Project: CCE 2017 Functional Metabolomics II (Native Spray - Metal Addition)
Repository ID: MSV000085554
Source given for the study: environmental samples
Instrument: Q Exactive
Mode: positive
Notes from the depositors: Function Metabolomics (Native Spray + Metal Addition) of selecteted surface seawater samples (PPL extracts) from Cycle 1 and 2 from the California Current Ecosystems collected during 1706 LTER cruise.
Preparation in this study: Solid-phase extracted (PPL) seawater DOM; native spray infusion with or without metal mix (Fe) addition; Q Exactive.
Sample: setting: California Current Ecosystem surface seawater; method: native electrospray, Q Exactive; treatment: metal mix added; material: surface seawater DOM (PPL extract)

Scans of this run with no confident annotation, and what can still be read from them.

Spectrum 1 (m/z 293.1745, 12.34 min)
strong (>30%): 293.175 [precursor] 237.112 [C13H17O4+] 209.117 [C12H17O3+]
medium (5-30%): 181.049 [C9H9O4+] 153.055 [C8H9O3+] 219.101 [C13H15O3+] 191.107 [C12H15O2+] 111.044 [C6H7O2+]
weak (<5%): 195.101 163.039 163.111 125.060 181.122 251.127 111.081 149.097 275.164
Call: Ion C17H25O4+, likely [M+H]+ of C17H24O4; structure open.

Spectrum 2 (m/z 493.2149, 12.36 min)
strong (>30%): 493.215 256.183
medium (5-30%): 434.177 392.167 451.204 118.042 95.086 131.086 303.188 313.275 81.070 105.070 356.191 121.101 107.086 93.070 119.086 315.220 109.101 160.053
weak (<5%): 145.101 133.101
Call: Small ions: 133.101 C10H13+, 131.086 C10H11+, 119.086 C9H11+, 109.101 C8H13+, 107.086 C8H11+, 105.070 C8H9+, 95.086 C7H11+, 93.070 C7H9+, 81.070 C6H9+. No formula scored well. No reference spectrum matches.

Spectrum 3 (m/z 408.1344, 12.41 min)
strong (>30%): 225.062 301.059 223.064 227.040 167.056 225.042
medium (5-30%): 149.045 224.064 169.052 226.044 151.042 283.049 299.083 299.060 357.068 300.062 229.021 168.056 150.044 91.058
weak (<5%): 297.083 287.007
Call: Small ions: 168.056 C10H6N3+, 149.045 C5H9O5+. No formula scored well. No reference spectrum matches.
